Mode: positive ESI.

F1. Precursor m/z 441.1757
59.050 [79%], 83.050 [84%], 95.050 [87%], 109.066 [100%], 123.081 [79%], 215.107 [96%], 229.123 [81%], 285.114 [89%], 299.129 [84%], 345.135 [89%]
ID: Ion C21H29O10+, likely [M+H]+ of C21H28O10; structure open. (p = 0.88). Observed at 353 s.
Assigned peaks: m/z 59.050 C3H7O+ | m/z 83.050 C5H7O+ | m/z 95.050 C6H7O+ | m/z 109.066 C7H9O+ | m/z 215.107 C14H15O2+ | m/z 229.123 C15H17O2+ | m/z 299.129 C18H19O4+ (C3H10O6 lost) | m/z 345.135 C19H21O6+ (C2H8O4 lost)

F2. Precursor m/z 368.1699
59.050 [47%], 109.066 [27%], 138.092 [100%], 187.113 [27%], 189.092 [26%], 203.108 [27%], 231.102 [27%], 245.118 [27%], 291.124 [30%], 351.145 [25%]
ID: Tentative composition C18H26NO7+. (p = 0.88). Observed at 400 s.
Assigned peaks: m/z 59.050 C3H7O+ | m/z 109.066 C7H9O+ | m/z 138.092 C8H12NO+ | m/z 187.113 C13H15O+ (C5H11NO6 lost) | m/z 189.092 C12H13O2+ (C6H13NO5 lost) | m/z 203.108 C13H15O2+ (C5H11NO5 lost) | m/z 231.102 C14H15O3+ (C4H11NO4 lost) | m/z 291.124 C16H19O5+ (C2H7NO2 lost)

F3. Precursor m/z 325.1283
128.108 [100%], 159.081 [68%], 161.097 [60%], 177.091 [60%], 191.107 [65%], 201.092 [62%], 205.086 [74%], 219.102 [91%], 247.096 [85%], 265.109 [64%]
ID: Ion C16H21O7+, likely [M+H]+ of C16H20O7; structure open. (p = 0.90). Observed at 362 s.
Assigned peaks: m/z 159.081 C11H11O+ (C5H10O6 lost) | m/z 161.097 C11H13O+ (C5H8O6 lost) | m/z 177.091 C11H13O2+ (C5H8O5 lost) | m/z 191.107 C12H15O2+ (C4H6O5 lost) | m/z 201.092 C13H13O2+ (C3H8O5 lost) | m/z 265.109 C14H17O5+ (C2H4O2 lost)

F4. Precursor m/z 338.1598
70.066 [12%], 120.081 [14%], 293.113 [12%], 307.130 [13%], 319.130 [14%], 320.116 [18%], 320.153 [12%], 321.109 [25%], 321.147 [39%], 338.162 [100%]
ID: Tentative composition C17H24NO6+. Observed at 203 s.

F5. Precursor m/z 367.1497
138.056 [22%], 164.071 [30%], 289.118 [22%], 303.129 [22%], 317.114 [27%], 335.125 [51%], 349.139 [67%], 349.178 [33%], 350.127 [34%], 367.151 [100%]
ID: Tentative composition C17H23N2O7+. A better scan would help confirm this. (p = 0.80). Observed at 248 s.
Assigned peaks: m/z 138.056 C7H8NO2+ | m/z 164.071 C9H10NO2+ | m/z 289.118 C12H19NO7+• | m/z 335.125 C16H19N2O6+ (CH4O lost) | m/z 350.127 C17H20NO7+ (NH3 lost) | m/z 367.151 C17H23N2O7+ (precursor)

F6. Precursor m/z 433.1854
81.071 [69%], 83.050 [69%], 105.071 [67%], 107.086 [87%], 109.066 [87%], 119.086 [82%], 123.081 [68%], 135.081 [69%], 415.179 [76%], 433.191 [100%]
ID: Ion C23H29O8+, likely [M+H]+ of C23H28O8; structure open. (p = 0.77). Observed at 397 s.
Assigned peaks: m/z 81.071 C6H9+ | m/z 83.050 C5H7O+ | m/z 105.071 C8H9+ | m/z 107.086 C8H11+ | m/z 109.066 C7H9O+ | m/z 119.086 C9H11+ | m/z 433.191 C23H29O8+ (precursor)

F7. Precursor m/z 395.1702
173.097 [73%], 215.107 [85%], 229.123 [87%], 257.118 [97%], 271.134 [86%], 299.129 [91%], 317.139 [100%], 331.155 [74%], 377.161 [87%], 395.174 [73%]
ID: Ion C20H27O8+, likely [M+H]+ of C20H26O8; structure open. (p = 0.95). Observed at 412 s.
Assigned peaks: m/z 173.097 C12H13O+ | m/z 215.107 C14H15O2+ (C6H12O6 lost) | m/z 229.123 C15H17O2+ (C5H10O6 lost) | m/z 395.174 C20H27O8+ (precursor)

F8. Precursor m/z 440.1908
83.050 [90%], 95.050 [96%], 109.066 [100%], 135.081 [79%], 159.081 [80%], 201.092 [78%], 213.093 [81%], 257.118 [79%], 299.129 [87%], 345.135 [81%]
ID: Tentative composition C21H30NO9+. (p = 0.57). Observed at 334 s.
Chance of each structure for C21H26O9 [M+NH4]+: CC(=O)OCC12C(C=C(C)C(=O)C1OC(C)=O)OC1C(OC(C)=O)CC2(C)C12CO2 (0.29) | Piptocarphin a, C=C(C)C(=O)OC1CC(C)(O)C2(O)CCC(C)(C=C3OC(=O)C(COC(C)=O)=C31)O2 (0.15) | none of these (0.56)
Assigned peaks: m/z 83.050 C5H7O+ | m/z 95.050 C6H7O+ | m/z 109.066 C7H9O+ | m/z 159.081 C11H11O+ | m/z 201.092 C13H13O2+ | m/z 213.093 C14H13O2+ | m/z 257.118 C16H17O3+ (C5H13NO6 lost) | m/z 345.135 C19H21O6+ (C2H9NO3 lost)

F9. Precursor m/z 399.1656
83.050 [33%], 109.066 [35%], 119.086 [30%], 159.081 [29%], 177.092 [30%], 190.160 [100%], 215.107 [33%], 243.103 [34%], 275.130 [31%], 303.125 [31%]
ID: Ion C19H27O9+, likely [M+H]+ of C19H26O9; structure open. (p = 0.82). Observed at 375 s.
Assigned peaks: m/z 83.050 C5H7O+ | m/z 109.066 C7H9O+ | m/z 119.086 C9H11+ | m/z 159.081 C11H11O+ | m/z 177.092 C11H13O2+ | m/z 215.107 C14H15O2+ (C5H12O7 lost) | m/z 275.130 C16H19O4+ (C3H8O5 lost) | m/z 303.125 C17H19O5+ (C2H8O4 lost)

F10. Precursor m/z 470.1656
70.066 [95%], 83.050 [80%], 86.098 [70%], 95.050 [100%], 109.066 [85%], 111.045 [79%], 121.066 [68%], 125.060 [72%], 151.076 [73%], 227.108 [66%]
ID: Tentative composition C21H28NO11+. (p = 0.77). Observed at 284 s.
Assigned peaks: m/z 70.066 C4H8N+ | m/z 83.050 C5H7O+ | m/z 86.098 C5H12N+ | m/z 95.050 C6H7O+ | m/z 109.066 C7H9O+ | m/z 111.045 C6H7O2+ | m/z 121.066 C8H9O+ | m/z 125.060 C7H9O2+ | m/z 151.076 C9H11O2+ | m/z 227.108 C15H15O2+

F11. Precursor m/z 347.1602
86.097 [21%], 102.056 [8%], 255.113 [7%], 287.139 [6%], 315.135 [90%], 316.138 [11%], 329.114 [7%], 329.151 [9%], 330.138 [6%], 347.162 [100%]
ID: Ion C18H23N2O5+, likely [M+H]+ of C18H22N2O5; structure open. Observed at 225 s.

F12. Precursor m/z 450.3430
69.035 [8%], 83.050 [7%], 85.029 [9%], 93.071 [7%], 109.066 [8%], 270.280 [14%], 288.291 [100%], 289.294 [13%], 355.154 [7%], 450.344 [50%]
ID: By mass alone: 109.066 C7H9O+, 93.071 C7H9+, 85.029 C4H5O2+. Formula: undetermined. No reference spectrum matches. Observed at 446 s.

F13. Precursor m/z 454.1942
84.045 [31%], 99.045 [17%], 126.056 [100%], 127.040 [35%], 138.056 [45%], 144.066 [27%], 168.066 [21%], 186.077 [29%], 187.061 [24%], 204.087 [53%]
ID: By mass alone: 168.066 C8H10NO3+, 144.066 C6H10NO3+, 138.056 C7H8NO2+, 127.040 C6H7O3+, 126.056 C6H8NO2+, 99.045 C5H7O2+, 84.045 C4H6NO+. Possible markers: 84.045 (glutamate or glutamine fragment). Formula: undetermined. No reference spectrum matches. Observed at 195 s.

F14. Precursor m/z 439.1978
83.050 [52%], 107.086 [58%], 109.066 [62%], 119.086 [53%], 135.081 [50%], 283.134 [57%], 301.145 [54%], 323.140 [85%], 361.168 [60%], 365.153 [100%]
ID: Tentative composition C22H31O9+. Another ion of the same compound would help confirm this. (p = 0.75). Observed at 451 s.
Assigned peaks: m/z 83.050 C5H7O+ | m/z 107.086 C8H11+ | m/z 109.066 C7H9O+ | m/z 119.086 C9H11+ | m/z 301.145 C18H21O4+ (C4H10O5 lost) | m/z 361.168 C20H25O6+ (C2H6O3 lost)

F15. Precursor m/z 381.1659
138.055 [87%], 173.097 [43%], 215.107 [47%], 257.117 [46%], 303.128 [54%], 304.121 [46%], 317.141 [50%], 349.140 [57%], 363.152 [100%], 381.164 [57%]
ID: Reads as calcium adduct ion (CaC18H31NO3S+). (p = 0.51). Observed at 326 s.

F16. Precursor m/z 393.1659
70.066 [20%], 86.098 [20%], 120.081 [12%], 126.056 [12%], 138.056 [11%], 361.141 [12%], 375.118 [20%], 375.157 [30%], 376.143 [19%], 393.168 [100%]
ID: Tentative composition C19H25N2O7+. (p = 0.80). Observed at 221 s.
Assigned peaks: m/z 70.066 C4H8N+ | m/z 86.098 C5H12N+ | m/z 120.081 C8H10N+ | m/z 126.056 C6H8NO2+ | m/z 138.056 C7H8NO2+ | m/z 361.141 C18H21N2O6+ (CH4O lost) | m/z 375.157 C19H23N2O6+ (H2O lost) | m/z 393.168 C19H25N2O7+ (precursor)

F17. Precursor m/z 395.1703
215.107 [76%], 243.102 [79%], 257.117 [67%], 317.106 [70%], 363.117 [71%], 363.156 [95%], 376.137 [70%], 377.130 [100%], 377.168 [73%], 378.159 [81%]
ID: Tentative composition C20H27O8+. Another ion of the same compound would help confirm this. (p = 0.60). Observed at 299 s.
Assigned peaks: m/z 215.107 C14H15O2+ (C6H12O6 lost)

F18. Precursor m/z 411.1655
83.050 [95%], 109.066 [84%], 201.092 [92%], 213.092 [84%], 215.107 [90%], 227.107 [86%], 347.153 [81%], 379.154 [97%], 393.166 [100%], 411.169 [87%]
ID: Tentative composition C20H27O9+. Another ion of the same compound would help confirm this. (p = 0.57). Observed at 308 s.
Assigned peaks: m/z 83.050 C5H7O+ | m/z 109.066 C7H9O+ | m/z 201.092 C13H13O2+ | m/z 213.092 C14H13O2+ (C6H14O7 lost) | m/z 215.107 C14H15O2+ (C6H12O7 lost) | m/z 227.107 C15H15O2+ (C5H12O7 lost) | m/z 411.169 C20H27O9+ (precursor)

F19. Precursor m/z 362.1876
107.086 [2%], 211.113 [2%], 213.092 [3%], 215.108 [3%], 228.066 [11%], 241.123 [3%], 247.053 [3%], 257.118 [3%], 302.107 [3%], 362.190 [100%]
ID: Reads as calcium adduct ion (CaC18H30N2O3+). (p = 0.54). Observed at 393 s.

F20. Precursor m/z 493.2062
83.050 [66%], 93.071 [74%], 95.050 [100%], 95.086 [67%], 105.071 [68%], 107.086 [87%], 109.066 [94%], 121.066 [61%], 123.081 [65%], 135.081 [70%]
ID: Ion C25H33O10+, likely [M+H]+ of C25H32O10; structure open. (p = 0.81). Observed at 397 s.
Assigned peaks: m/z 83.050 C5H7O+ | m/z 93.071 C7H9+ | m/z 95.050 C6H7O+ | m/z 95.086 C7H11+ | m/z 105.071 C8H9+ | m/z 107.086 C8H11+ | m/z 109.066 C7H9O+ | m/z 121.066 C8H9O+

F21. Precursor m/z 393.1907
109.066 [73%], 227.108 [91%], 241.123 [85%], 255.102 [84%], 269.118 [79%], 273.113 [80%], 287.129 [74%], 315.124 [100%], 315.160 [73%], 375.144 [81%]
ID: Ion C21H29O7+, likely [M+H]+ of C21H28O7; structure open. (p = 0.83). Observed at 415 s.
Assigned peaks: m/z 109.066 C7H9O+ | m/z 227.108 C15H15O2+ (C6H14O5 lost) | m/z 241.123 C16H17O2+ (C5H12O5 lost) | m/z 273.113 C16H17O4+ (C5H12O3 lost) | m/z 287.129 C17H19O4+ (C4H10O3 lost)

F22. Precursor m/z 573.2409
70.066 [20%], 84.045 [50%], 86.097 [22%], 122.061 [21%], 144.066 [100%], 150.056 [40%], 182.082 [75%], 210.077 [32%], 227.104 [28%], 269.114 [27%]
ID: Ion C24H37N4O12+, likely [M+H]+ of C24H36N4O12; structure open. Likely class: Carboxylic acids and derivatives. (p = 0.87). Observed at 268 s.
Assigned peaks: m/z 70.066 C4H8N+ | m/z 84.045 C4H6NO+ | m/z 86.097 C5H12N+ | m/z 122.061 C7H8NO+ | m/z 144.066 C6H10NO3+ | m/z 150.056 C8H8NO2+ | m/z 182.082 C9H12NO3+ | m/z 210.077 C10H12NO4+ | m/z 227.104 C10H15N2O4+ | m/z 269.114 C12H17N2O5+

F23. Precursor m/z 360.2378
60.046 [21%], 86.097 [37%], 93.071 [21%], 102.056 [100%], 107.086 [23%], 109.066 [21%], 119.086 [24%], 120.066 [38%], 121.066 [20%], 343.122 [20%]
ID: Tentative composition C18H34NO6+. (p = 0.77). Observed at 289 s.
Assigned peaks: m/z 60.046 C2H6NO+ | m/z 86.097 C5H12N+ | m/z 93.071 C7H9+ | m/z 102.056 C4H8NO2+ | m/z 107.086 C8H11+ | m/z 109.066 C7H9O+ | m/z 119.086 C9H11+ | m/z 120.066 C4H10NO3+ | m/z 121.066 C8H9O+

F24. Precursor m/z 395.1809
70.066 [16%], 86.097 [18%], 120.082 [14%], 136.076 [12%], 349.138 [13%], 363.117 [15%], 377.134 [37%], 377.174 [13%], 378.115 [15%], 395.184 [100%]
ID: Neutral losses: H2O to 377.174. By mass alone: 136.076 C8H10NO+, 120.082 C8H10N+, 86.097 C5H12N+. Possible markers: 136.076 (tyrosine immonium), 120.082 (phenylalanine immonium), 86.097 (leucine or isoleucine immonium). Formula: undetermined. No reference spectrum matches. Observed at 220 s.

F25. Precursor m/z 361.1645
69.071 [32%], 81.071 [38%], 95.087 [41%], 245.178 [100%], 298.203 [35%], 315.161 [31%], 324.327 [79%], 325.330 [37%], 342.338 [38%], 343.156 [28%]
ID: Ion C20H25O6+, likely [M+H]+ of C20H24O6; structure open. (p = 0.80). Observed at 356 s.
Chance of each structure for C20H24O6 [M+H]+: Triptolide, CC(C)C12OC1C1OC13C1(C)CCC4=C(COC4=O)C1CC1OC13C2O (0.06) | CC(C)C12OC1C13OC1CC1C4=C(CCC1(C)C31OC1C2O)C(=O)OC4 (0.05) | none of these (0.89)
Assigned peaks: m/z 69.071 C5H9+ | m/z 81.071 C6H9+ | m/z 95.087 C7H11+ | m/z 315.161 C19H23O4+ (CH2O2 lost) | m/z 343.156 C20H23O5+ (H2O lost)

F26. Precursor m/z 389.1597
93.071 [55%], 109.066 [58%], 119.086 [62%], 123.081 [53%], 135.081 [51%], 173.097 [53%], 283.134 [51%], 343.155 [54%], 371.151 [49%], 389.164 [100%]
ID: Ion C21H25O7+, likely [M+H]+ of C21H24O7; structure open. (p = 0.85). Observed at 375 s.
Assigned peaks: m/z 93.071 C7H9+ | m/z 109.066 C7H9O+ | m/z 119.086 C9H11+ | m/z 173.097 C12H13O+ | m/z 283.134 C18H19O3+ (C3H6O4 lost) | m/z 343.155 C20H23O5+ (CH2O2 lost) | m/z 371.151 C21H23O6+ (H2O lost) | m/z 389.164 C21H25O7+ (precursor)

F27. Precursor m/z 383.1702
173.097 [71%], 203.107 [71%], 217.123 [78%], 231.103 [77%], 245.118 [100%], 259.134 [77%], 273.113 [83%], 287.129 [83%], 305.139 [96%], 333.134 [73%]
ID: Ion C19H27O8+, likely [M+H]+ of C19H26O8; structure open. (p = 0.90). Observed at 450 s.
Assigned peaks: m/z 173.097 C12H13O+ | m/z 203.107 C13H15O2+ (C6H12O6 lost) | m/z 217.123 C14H17O2+ (C5H10O6 lost) | m/z 231.103 C14H15O3+ (C5H12O5 lost) | m/z 245.118 C15H17O3+ (C4H10O5 lost) | m/z 259.134 C16H19O3+ (C3H8O5 lost) | m/z 287.129 C17H19O4+ (C2H8O4 lost) | m/z 305.139 C17H21O5+ (C2H6O3 lost)

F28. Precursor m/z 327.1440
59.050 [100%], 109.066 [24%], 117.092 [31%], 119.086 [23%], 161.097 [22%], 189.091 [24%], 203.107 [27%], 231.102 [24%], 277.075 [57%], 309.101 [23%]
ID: Ion C16H23O7+, likely [M+H]+ of C16H22O7; structure open. (p = 0.76). Observed at 335 s.
Assigned peaks: m/z 59.050 C3H7O+ | m/z 109.066 C7H9O+ | m/z 117.092 C6H13O2+ | m/z 119.086 C9H11+ | m/z 161.097 C11H13O+ (C5H10O6 lost) | m/z 189.091 C12H13O2+ (C4H10O5 lost) | m/z 203.107 C13H15O2+ (C3H8O5 lost) | m/z 231.102 C14H15O3+ (C2H8O4 lost)

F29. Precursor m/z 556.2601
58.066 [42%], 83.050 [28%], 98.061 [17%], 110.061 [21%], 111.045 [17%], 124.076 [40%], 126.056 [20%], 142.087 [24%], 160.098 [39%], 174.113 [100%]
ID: By mass alone: 174.113 C8H16NO3+, 160.098 C7H14NO3+, 142.087 C7H12NO2+, 126.056 C6H8NO2+, 124.076 C7H10NO+, 111.045 C6H7O2+, 110.061 C6H8NO+, 98.061 C5H8NO+. Formula: undetermined. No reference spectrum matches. Observed at 178 s.

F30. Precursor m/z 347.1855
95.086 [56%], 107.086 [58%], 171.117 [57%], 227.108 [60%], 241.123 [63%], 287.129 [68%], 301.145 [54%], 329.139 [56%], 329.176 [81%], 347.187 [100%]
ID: Composition C20H27O5+; not identified further. (p = 1.00). Observed at 472 s.
Assigned peaks: m/z 95.086 C7H11+ | m/z 107.086 C8H11+ | m/z 171.117 C13H15+ (C7H12O5 lost) | m/z 227.108 C15H15O2+ (C5H12O3 lost) | m/z 241.123 C16H17O2+ (C4H10O3 lost) | m/z 287.129 C17H19O4+ (C3H8O lost) | m/z 301.145 C18H21O4+ (C2H6O lost) | m/z 347.187 C20H27O5+ (precursor)

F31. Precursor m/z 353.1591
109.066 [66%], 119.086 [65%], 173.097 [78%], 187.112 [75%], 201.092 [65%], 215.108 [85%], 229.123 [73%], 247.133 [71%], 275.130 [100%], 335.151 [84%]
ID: Ion C18H25O7+, likely [M+H]+ of C18H24O7; structure open. (p = 0.87). Observed at 425 s.
Assigned peaks: m/z 109.066 C7H9O+ | m/z 119.086 C9H11+ | m/z 173.097 C12H13O+ (C6H12O6 lost) | m/z 187.112 C13H15O+ (C5H10O6 lost) | m/z 201.092 C13H13O2+ (C5H12O5 lost) | m/z 215.108 C14H15O2+ (C4H10O5 lost) | m/z 229.123 C15H17O2+ (C3H8O5 lost) | m/z 275.130 C16H19O4+ (C2H6O3 lost) | m/z 335.151 C18H23O6+ (H2O lost)

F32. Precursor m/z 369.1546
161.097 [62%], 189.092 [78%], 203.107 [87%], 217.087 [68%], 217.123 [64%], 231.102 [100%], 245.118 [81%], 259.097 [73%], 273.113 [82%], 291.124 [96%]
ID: Ion C18H25O8+, likely [M+H]+ of C18H24O8; structure open. (p = 0.89). Observed at 426 s.
Assigned peaks: m/z 161.097 C11H13O+ | m/z 189.092 C12H13O2+ (C6H12O6 lost) | m/z 203.107 C13H15O2+ (C5H10O6 lost) | m/z 217.087 C13H13O3+ (C5H12O5 lost) | m/z 231.102 C14H15O3+ (C4H10O5 lost) | m/z 245.118 C15H17O3+ (C3H8O5 lost) | m/z 259.097 C15H15O4+ (C3H10O4 lost) | m/z 273.113 C16H17O4+ (C2H8O4 lost) | m/z 291.124 C16H19O5+ (C2H6O3 lost)

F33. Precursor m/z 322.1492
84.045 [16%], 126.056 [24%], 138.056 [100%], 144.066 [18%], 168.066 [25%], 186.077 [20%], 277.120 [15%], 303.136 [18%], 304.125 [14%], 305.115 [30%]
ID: Ion C13H24NO8+, likely [M+H]+ of C13H23NO8; structure open. Likely class: Organooxygen compounds. (p = 0.88). Observed at 171 s.
Assigned peaks: m/z 84.045 C4H6NO+ | m/z 126.056 C6H8NO2+ (C7H16O6 lost) | m/z 138.056 C7H8NO2+ (C6H16O6 lost) | m/z 144.066 C6H10NO3+ (C7H14O5 lost) | m/z 168.066 C8H10NO3+ (C5H14O5 lost) | m/z 186.077 C8H12NO4+ (C5H12O4 lost)

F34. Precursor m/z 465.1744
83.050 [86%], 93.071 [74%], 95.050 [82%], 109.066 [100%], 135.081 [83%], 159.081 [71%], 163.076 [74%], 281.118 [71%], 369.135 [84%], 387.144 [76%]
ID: Ion C23H29O10+, likely [M+H]+ of C23H28O10; structure open. (p = 0.82). Observed at 350 s.
Assigned peaks: m/z 83.050 C5H7O+ | m/z 93.071 C7H9+ | m/z 95.050 C6H7O+ | m/z 109.066 C7H9O+ | m/z 159.081 C11H11O+ | m/z 163.076 C10H11O2+ | m/z 369.135 C21H21O6+ (C2H8O4 lost)

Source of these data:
Listed for the study as a whole: Synechococcus, environmental samples
Acquired on: Q Exactive
Method: Pos mode, MS2
Project: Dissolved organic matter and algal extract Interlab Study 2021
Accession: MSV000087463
